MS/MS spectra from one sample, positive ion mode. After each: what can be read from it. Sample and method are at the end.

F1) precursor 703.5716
+ (up to 10%): 311.2935 [C20H39O2+] / 256.2350 / 199.1709
++ (10 to 30%): 284.2679 / 228.2036
+++ (30 to 70%): 255.2301 [C16H31O2+]
++++ (over 70%): 283.2632 [C18H35O2+] / 227.2003 [C14H27O2+]
Call: Likely CCCCCCCCCCCCCCCC(=O)OCCOCCOCCOCCOCCOCCOC(=O)CCCCCCCCCCC or a close isomer (C40H78O9, [M+H]+). Retention time: 563 s.

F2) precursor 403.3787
+ (up to 10%): 403.3788 [C24H51O4+ precursor] / 311.2906 / 310.7458 / 270.1841 / 152.0990 / 141.1609 / 128.1539 / 127.1496 / 113.1303 / 111.1137 / 107.0713 / 105.0700 [C8H9+] / 99.1173 [C7H15+] / 97.1030 / 85.1008 [C6H13+]
+++ (30 to 70%): 151.0956 [C6H15O4+] / 133.0863
++++ (over 70%): 89.0592
Call: C24H51O4+; most likely C24H50O4 as [M+H]+. No structure assigned. A better scan would help confirm this. Retention time: 472 s.
Candidates for C24H50O4 [M+H]+, with the chance of each: 2-[2-(2-octadecoxyethoxy)ethoxy]ethanol, CCCCCCCCCCCCCCCCCCOCCOCCOCCO: 0.28; none of these: 0.72

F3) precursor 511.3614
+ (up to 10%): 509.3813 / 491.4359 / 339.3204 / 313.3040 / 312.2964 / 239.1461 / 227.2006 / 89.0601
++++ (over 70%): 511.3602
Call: Ion formula C27H52NaO7+; adduct and structure open. This ion alone may not settle the call. Retention time: 466 s.

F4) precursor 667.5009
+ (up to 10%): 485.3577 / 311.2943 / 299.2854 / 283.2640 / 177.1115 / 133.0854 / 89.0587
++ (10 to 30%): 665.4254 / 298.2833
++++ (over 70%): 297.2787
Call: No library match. Formula: undetermined. By mass alone: 133.0854 C6H13O3+, 89.0587 C4H9O2+. Retention time: 416 s.

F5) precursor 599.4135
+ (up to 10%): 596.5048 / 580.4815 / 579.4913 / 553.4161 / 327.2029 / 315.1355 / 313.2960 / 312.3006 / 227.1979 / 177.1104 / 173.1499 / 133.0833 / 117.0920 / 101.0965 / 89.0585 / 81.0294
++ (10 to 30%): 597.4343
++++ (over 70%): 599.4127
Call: Ion formula probably C33H59O9+. A better scan would help confirm this. Retention time: 463 s.

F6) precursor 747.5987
++ (10 to 30%): 284.2657 / 256.2345 / 228.2035
++++ (over 70%): 283.2628 [C18H35O2+] / 255.2315 [C16H31O2+] / 227.2003 [C14H27O2+]
Call: Likely CCCCCCCCCCCCCCCC(=O)OCCOCCOCCOCCOCCOCCOCCOC(=O)CCCCCCCCCCC or a close isomer (C42H82O10, [M+H]+). Retention time: 557 s.

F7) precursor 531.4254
+ (up to 10%): 256.2332
++ (10 to 30%): 255.2312 [C16H31O2+] / 228.2030 / 200.1718 / 171.1375 [C10H19O2+]
++++ (over 70%): 227.2000 [C14H27O2+] / 199.1690 [C12H23O2+]
Call: Ion formula probably C30H59O7+. Retention time: 486 s.
Candidates for C30H58O7 [M+H]+, with the chance of each: CCCCCCCCCCCC(=O)OCCOCCOCCOCCOC(=O)CCCCCCCCC: 0.48; none of these: 0.52

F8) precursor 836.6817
+ (up to 10%): 834.6707 / 312.2956 / 311.2933 [C20H39O2+] / 309.2793 / 284.2682 / 256.2372 / 228.2040 / 199.1694 [C12H23O2+]
++ (10 to 30%): 255.2317 [C16H31O2+]
+++ (30 to 70%): 283.2629 [C18H35O2+] / 227.2008 [C14H27O2+]
++++ (over 70%): 836.6835 [C46H94NO11+ precursor]
Call: Tentatively CCCCCCCCCCCCCCCCCC(=O)OCCOCCOCCOCCOCCOCCOCCOCCOC(=O)CCCCCCCCCCC or a related isomer (C46H90O11, [M+NH4]+). Retention time: 554 s.
Candidates for C46H90O11 [M+NH4]+, with the chance of each: CCCCCCCCCCCCCCCCCC(=O)OCCOCCOCCOCCOCCOCCOCCOCCOC(=O)CCCCCCCCCCC: 0.51; none of these: 0.49

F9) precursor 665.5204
+ (up to 10%): 283.2617 / 256.2332 / 177.1118 / 143.1057 / 133.0853 / 89.0587
++ (10 to 30%): 340.3286 / 255.2324 / 227.1997 [C14H27O2+] / 199.1690 [C12H23O2+] / 171.1372 [C10H19O2+]
++++ (over 70%): 339.3257 [C22H43O2+]
Call: Ion formula probably C36H73O10+. Retention time: 477 s.

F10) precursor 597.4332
+ (up to 10%): 595.4178 / 397.2569 / 340.3299 / 339.3260 [C22H43O2+] / 311.2948 [C20H39O2+] / 227.1980
++++ (over 70%): 597.4333 [C32H62NaO8+ precursor]
Call: Ion formula probably C32H62NaO8+. A better scan would help confirm this. Retention time: 479 s.

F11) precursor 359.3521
+ (up to 10%): 359.3565 / 357.2518 / 357.1842 / 341.2686 / 268.3004 / 155.1785 [C11H23+] / 148.0925 / 125.1308 / 125.0783 / 111.1147 / 97.0997
++ (10 to 30%): 357.3173
+++ (30 to 70%): 89.0587 / 85.0999
++++ (over 70%): 107.0690 [C4H11O3+]
Call: Ion formula probably C22H47O3+. A better scan would help confirm this. Retention time: 475 s.
Candidates for C22H46O3 [M+H]+, with the chance of each: 2-(2-octadecoxyethoxy)ethanol, CCCCCCCCCCCCCCCCCCOCCOCCO: 0.14; 2-methoxy-3-octadecoxypropan-1-ol, CCCCCCCCCCCCCCCCCCOCC(CO)OC: 0.09; 1-methoxy-3-octadecoxypropan-2-ol, CCCCCCCCCCCCCCCCCCOCC(O)COC: 0.07; 2-[2-(16-methylheptadecoxy)ethoxy]ethanol, CC(C)CCCCCCCCCCCCCCCOCCOCCO: 0.06; 4-octadecoxybutane-1,3-diol, CCCCCCCCCCCCCCCCCCOCC(O)CCO: 0.04; none of these: 0.60

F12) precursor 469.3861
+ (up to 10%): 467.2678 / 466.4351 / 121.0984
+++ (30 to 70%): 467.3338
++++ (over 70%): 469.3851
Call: Ion formula C26H54NaO5+; adduct and structure open. This ion alone may not settle the call. Retention time: 471 s.

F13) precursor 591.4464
+ (up to 10%): 312.2975 / 199.1697 / 172.1413 / 89.0591
++ (10 to 30%): 228.2037
+++ (30 to 70%): 311.2940 [C20H39O2+]
++++ (over 70%): 227.2003 [C14H27O2+] / 171.1374 [C10H19O2+]
Call: Likely CCCCCCCCCCCC(=O)OCCOCCOCCOCCOCCOCCOC(=O)CCCCCCC or a close isomer (C32H62O9, [M+H]+). Retention time: 448 s.
Candidates for C32H62O9 [M+H]+, with the chance of each: CCCCCCCCCCCC(=O)OCCOCCOCCOCCOCCOCCOC(=O)CCCCCCC: 0.72; CCCCCCCCCCCC(=O)OCCOCCOCCOCCOCCOCCOC(=O)C(CC)CCCC: 0.03; none of these: 0.25

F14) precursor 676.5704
+ (up to 10%): 538.5206 / 393.3134 / 312.2972 / 283.2624 [C18H35O2+] / 199.1701 / 173.0959 / 172.1373
++ (10 to 30%): 311.2934 [C20H39O2+] / 256.2338 / 228.2027 / 171.1369 [C10H19O2+]
++++ (over 70%): 676.5717 [C38H78NO8+ precursor] / 255.2306 [C16H31O2+] / 227.2009 [C14H27O2+]
Call: Tentatively CCCCCCCCCCCCCCCC(=O)OCCOCCOCCOCCOCCOC(=O)CCCCCCCCCCC or a related isomer (C38H74O8, [M+NH4]+). A better scan would help confirm this. Retention time: 538 s.
Candidates for C38H74O8 [M+NH4]+, with the chance of each: CCCCCCCCCCCCCCCC(=O)OCCOCCOCCOCCOCCOC(=O)CCCCCCCCCCC: 0.66; none of these: 0.34

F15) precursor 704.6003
+ (up to 10%): 702.4933 / 701.4692 / 573.4993 / 463.2594 / 311.2935 [C20H39O2+] / 286.1413 / 284.2654 / 264.2649 / 256.2374 / 229.2079 / 228.2029 / 208.0998 / 199.1683 [C12H23O2+] / 184.0692
+++ (30 to 70%): 283.2632 [C18H35O2+] / 255.2315 [C16H31O2+] / 227.2013
++++ (over 70%): 704.6019 [C40H82NO8+ precursor]
Call: Ion formula probably C40H82NO8+. A better scan would help confirm this. Retention time: 565 s.

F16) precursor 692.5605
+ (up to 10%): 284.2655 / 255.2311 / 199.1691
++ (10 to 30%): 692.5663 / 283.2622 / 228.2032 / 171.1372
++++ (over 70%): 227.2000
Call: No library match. Tentative formulas, best first: C45H74NO4+ (score 0.77, explains 69%); C38H79NO7P+ (score 0.22, explains 69%). Under C45H74NO4+: peaks explained: 283.2622 C18H35O2+, 255.2311 C16H31O2+, 227.2000 C14H27O2+, 199.1691 C12H23O2+, 171.1372 C10H19O2+. Retention time: 506 s.

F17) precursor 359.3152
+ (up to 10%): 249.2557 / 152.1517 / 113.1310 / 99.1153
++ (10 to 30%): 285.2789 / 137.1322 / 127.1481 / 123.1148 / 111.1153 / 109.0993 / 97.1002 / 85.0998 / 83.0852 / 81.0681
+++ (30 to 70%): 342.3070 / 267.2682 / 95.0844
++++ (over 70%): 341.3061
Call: Ion formula C21H43O4+; adduct and structure open. A better scan would help confirm this. Retention time: 418 s.

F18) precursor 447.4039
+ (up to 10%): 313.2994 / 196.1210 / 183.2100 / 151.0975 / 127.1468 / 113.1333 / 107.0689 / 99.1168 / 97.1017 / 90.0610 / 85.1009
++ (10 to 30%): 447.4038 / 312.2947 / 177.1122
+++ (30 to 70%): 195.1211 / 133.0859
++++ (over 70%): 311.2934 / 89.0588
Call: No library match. Formula: undetermined. By mass alone: 151.0975 C7H11N4+, 133.0859 C6H13O3+, 89.0588 C4H9O2+, 85.1009 C6H13+. Commonly read as 133.0859 (polyethylene glycol unit), 89.0588 (polyethylene glycol unit), though other structures fit. Retention time: 471 s.

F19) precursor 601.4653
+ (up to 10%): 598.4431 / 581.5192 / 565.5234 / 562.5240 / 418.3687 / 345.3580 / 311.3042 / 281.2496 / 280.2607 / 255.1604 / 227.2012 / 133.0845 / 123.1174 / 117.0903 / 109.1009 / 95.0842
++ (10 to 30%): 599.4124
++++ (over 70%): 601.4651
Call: Ion formula probably C32H66NaO8+. This ion alone may not settle the call. Retention time: 466 s.

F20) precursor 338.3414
+ (up to 10%): 322.3183 / 212.2009 [C13H26NO+] / 156.1381 [C9H18NO+] / 142.1214 [C8H16NO+] / 135.1162 [C10H15+] / 128.1058 [C7H14NO+] / 121.0999 [C9H13+] / 114.0904 [C6H12NO+] / 111.1159 [C8H15+] / 109.0997 / 100.0749 [C5H10NO+] / 95.0846 [C7H11+] / 81.0687 [C6H9+]
++ (10 to 30%): 321.3148 [C22H41O+] / 303.3038 [C22H39+] / 97.1003 [C7H13+] / 83.0845 [C6H11+]
++++ (over 70%): 338.3415 [C22H44NO+ precursor]
Call: A weak lead: FA 22:1 amide, C22H43NO, [M+H]+. Retention time: 464 s.

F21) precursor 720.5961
+ (up to 10%): 525.3812 / 469.3082 / 312.2914 / 256.2329 / 200.1682 / 135.1024 / 134.1054 / 123.1135 / 117.0901 / 81.0705
++ (10 to 30%): 311.2915 / 284.2695 / 228.2008 / 199.1692 [C12H23O2+]
+++ (30 to 70%): 720.5963 [C40H82NO9+ precursor]
++++ (over 70%): 283.2631 [C18H35O2+] / 255.2318 [C16H31O2+] / 227.1995 [C14H27O2+]
Call: Likely CCCCCCCCCCCCCCCC(=O)OCCOCCOCCOCCOCCOCCOC(=O)CCCCCCCCCCC or a close isomer (C40H78O9, [M+NH4]+). Retention time: 563 s.

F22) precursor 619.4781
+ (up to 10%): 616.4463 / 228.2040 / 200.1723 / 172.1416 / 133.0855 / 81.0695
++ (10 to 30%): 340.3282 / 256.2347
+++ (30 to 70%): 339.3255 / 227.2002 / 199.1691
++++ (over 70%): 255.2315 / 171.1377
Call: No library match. Tentative formulas, best first: C34H67O9+ (score 0.83, explains 71%); C35H63N4O5+ (score 0.09, explains 73%). The first would be C34H66O9 as [M+H]+. Under C34H67O9+: fragments: 339.3255 C22H43O2+, 255.2315 C16H31O2+, 227.2002 C14H27O2+, 199.1691 C12H23O2+, 171.1377 C10H19O2+. Retention time: 478 s.

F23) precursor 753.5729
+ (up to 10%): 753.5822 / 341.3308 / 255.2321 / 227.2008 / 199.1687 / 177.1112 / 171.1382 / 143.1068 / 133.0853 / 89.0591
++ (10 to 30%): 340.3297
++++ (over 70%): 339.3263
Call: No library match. Formula: undetermined. By mass alone: 133.0853 C6H13O3+, 89.0591 C4H9O2+. Retention time: 474 s.

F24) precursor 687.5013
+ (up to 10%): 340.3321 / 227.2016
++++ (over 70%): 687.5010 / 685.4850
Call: C36H72NaO10+; most likely C36H72O10 as [M+Na]+. No structure assigned. Retention time: 478 s.

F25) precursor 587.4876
+ (up to 10%): 311.2948
++ (10 to 30%): 283.2636 / 256.2357 / 228.2034 / 199.1685 [C12H23O2+]
++++ (over 70%): 255.2314 [C16H31O2+] / 227.2003 [C14H27O2+]
Call: Ion formula probably C34H67O7+. Retention time: 544 s.

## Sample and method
Source: Homo sapiens
Acquired on: maXis
Sample metadata: material: feces (swab extract); extract: 90% ethanol; method: RP C18 LC-MS/MS positive, maXis qTOF
Data set: AMG 500 antibiotics 09222016
